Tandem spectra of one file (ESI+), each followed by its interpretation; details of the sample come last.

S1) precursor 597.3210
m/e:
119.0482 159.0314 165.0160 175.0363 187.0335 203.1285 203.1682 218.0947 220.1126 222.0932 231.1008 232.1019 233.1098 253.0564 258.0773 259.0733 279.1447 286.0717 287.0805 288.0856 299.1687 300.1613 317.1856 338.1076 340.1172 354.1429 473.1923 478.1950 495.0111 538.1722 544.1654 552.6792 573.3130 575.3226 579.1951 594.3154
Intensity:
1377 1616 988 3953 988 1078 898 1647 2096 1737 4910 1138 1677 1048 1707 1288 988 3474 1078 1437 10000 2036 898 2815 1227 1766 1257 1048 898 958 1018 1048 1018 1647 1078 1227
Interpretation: The ion is C38H45O6+. A better scan would help confirm this. Some main peaks are unassigned, so the spectrum may be mixed. tR 8.2 min.

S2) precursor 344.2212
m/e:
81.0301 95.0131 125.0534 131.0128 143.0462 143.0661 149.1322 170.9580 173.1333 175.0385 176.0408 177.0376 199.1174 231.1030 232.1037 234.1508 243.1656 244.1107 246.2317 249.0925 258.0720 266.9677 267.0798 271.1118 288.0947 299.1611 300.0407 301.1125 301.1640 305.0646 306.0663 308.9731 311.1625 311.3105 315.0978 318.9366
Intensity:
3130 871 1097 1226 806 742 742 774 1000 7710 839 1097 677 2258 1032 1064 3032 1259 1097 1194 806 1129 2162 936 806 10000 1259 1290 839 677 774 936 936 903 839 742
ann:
- [C5H3O2+] - - - - [C11H17+ (C10H13NO3 lost)] - [C13H17+ (C8H13NO3 lost)] [C10H7O3+ (C11H23N lost)] - - - [C14H15O3+ (C7H15N lost)] - - - - - - - - - - - [C19H23O3+ (C2H7N lost)] - - - - - - - - - -
Interpretation: The ion is C21H30NO3+. A better scan would help confirm this. Estimated probability 0.92. tR 8.2 min.

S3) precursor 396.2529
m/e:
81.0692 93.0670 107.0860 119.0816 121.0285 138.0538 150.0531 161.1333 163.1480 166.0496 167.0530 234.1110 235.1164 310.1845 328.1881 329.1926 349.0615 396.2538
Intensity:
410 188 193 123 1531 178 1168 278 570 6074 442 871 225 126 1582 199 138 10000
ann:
[C6H9+] - - - [C7H5O2+] - [C8H8NO2+] [C12H17+] [C12H19+] [C8H8NO3+] - [C13H16NO3+ (C12H18 lost)] - - [C20H26NO3+ (C5H8 lost)] - - [C25H34NO3+ (precursor)]
Interpretation: Ion formula probably C25H34NO3+. Estimated probability 0.89. tR 8.4 min.

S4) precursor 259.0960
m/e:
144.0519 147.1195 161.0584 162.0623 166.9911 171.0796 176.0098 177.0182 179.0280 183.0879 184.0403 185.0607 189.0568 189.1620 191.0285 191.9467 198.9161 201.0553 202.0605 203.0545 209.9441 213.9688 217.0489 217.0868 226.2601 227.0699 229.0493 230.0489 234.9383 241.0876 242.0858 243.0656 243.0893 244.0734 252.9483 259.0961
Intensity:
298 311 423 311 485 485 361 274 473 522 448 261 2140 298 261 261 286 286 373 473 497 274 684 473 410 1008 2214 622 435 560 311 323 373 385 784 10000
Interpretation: The ion is C15H15O4+. tR 8.2 min.

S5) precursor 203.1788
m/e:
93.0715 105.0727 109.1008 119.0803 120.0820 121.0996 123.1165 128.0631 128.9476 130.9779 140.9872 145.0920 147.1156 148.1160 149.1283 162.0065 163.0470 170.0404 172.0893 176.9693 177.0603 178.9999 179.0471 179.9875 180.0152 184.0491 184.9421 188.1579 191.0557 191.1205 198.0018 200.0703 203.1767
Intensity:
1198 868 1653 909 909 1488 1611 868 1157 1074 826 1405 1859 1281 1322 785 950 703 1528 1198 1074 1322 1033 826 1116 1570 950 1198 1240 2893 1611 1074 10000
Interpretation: Precursor loses C4H8 to 147.1156. Small ions: 123.1165 C9H15+, 109.1008 C8H13+. tR 8.4 min.

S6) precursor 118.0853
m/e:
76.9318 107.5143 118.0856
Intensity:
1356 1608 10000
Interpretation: Ion formula probably C5H12NO2+. A better scan would help confirm this. tR 8.4 min.

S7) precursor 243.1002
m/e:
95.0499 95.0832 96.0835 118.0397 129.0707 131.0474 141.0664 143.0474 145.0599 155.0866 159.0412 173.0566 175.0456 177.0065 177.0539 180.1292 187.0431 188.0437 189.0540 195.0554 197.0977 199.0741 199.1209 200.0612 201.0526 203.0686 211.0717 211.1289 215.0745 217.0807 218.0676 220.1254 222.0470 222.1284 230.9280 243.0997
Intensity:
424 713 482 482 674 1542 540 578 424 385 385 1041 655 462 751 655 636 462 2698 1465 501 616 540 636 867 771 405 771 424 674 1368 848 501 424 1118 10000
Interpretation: Ion formula probably C15H15O3+. tR 8.4 min.

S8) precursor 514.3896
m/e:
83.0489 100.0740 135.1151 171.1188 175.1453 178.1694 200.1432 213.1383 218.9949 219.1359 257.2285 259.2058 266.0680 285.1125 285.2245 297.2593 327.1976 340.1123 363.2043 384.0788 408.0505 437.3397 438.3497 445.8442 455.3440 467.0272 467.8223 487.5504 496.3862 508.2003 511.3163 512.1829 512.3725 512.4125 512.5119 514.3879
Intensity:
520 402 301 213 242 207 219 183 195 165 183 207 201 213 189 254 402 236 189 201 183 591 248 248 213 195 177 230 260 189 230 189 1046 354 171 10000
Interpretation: Ion formula probably C32H52NO4+. A better scan would help confirm this. tR 8.2 min.

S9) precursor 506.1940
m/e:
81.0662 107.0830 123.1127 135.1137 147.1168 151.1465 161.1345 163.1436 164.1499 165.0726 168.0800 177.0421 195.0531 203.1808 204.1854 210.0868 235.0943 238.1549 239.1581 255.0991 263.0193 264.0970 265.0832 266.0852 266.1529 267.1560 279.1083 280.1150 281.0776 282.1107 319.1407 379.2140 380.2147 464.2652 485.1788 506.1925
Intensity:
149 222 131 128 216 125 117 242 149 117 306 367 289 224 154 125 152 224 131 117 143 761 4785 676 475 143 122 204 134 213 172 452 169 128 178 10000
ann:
- - - - [C11H15+] - - - - - [C12H10N+] - - - - - - [C15H21NNa+] - - - [C15H15NNaO2+] - - - - - - - - - - - - - [C30H29NNaO5+ (precursor)]
Interpretation: Ion formula probably C30H29NNaO5+. This ion alone may not settle the call. Estimated probability 0.82. tR 8.1 min.

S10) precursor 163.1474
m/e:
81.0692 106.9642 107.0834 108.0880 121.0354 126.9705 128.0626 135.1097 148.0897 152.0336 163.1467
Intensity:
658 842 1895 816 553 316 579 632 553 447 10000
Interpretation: The ion is C12H19+. A better scan would help confirm this. tR 8.5 min.

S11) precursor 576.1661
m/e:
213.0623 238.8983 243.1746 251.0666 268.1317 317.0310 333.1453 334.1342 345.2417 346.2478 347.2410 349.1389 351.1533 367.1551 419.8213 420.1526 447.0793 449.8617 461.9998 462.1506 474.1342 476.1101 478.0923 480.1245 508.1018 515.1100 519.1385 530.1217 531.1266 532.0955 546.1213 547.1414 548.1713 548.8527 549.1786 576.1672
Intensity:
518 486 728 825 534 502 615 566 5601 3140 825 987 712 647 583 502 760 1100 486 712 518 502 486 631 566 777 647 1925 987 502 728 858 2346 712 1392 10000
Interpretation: Precursor loses CO to 548.1713, C2H6O to 530.1217, C5H8 to 508.1018. tR 8.4 min.

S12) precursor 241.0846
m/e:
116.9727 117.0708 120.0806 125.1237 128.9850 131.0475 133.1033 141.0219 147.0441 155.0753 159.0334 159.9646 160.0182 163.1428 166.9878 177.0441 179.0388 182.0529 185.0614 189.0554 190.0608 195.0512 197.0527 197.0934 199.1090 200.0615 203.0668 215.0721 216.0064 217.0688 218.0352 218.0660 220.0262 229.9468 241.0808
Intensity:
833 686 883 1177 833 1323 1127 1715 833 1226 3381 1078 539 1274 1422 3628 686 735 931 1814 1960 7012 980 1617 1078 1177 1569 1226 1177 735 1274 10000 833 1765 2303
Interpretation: Ion formula probably C15H13O3+. A better scan would help confirm this. Some main peaks are unassigned, so the spectrum may be mixed. tR 8.1 min.

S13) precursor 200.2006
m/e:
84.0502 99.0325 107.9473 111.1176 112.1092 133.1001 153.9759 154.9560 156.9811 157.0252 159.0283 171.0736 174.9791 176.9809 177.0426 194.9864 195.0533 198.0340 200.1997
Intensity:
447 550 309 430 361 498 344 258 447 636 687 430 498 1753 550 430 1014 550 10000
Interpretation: Ion formula probably C12H26NO+. A better scan would help confirm this. tR 8.3 min.

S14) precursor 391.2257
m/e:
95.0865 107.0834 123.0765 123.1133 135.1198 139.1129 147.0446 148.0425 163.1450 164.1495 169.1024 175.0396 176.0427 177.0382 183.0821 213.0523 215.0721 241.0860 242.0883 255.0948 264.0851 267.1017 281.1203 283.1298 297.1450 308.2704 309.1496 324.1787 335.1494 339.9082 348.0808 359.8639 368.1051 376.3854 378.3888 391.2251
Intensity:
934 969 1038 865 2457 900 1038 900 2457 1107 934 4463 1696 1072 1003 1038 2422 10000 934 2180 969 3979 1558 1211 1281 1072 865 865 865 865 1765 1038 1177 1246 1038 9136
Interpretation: Ion formula probably C26H31O3+. A better scan would help confirm this. tR 8.4 min.

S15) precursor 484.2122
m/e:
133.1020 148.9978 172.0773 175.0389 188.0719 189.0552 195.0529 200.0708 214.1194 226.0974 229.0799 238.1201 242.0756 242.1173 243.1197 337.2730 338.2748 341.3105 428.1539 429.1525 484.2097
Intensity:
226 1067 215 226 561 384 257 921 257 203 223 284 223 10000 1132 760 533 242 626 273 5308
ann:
- - - - - - - [C12H10NO2+] - - - - - [C15H16NO2+] - - - - - - [C30H30NO5+ (precursor)]
Interpretation: Ion formula probably C30H30NO5+. Estimated probability 0.84. tR 8.1 min.

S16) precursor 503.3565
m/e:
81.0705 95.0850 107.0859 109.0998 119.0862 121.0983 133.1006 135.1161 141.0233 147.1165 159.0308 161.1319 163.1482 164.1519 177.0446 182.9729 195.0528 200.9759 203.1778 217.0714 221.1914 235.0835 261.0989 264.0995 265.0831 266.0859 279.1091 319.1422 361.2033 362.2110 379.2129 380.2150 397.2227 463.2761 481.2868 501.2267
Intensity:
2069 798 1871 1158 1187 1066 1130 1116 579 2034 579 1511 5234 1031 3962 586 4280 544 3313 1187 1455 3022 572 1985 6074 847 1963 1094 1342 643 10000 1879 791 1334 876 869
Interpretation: Small ions: 163.1482 C12H19+, 161.1319 C12H17+, 147.1165 C11H15+, 133.1006 C10H13+, 119.0862 C9H11+, 107.0859 C8H11+, 81.0705 C6H9+. tR 8.1 min.

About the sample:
Species: Citrus sinensis
Instrument: maXis 4G
Preparation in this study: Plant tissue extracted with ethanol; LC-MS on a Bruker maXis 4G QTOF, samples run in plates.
Hlb disease rating: 3
Genotype: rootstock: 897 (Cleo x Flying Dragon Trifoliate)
Health: Non-Survivor
Material: Roots
Strain: Ruby Red
Dataset: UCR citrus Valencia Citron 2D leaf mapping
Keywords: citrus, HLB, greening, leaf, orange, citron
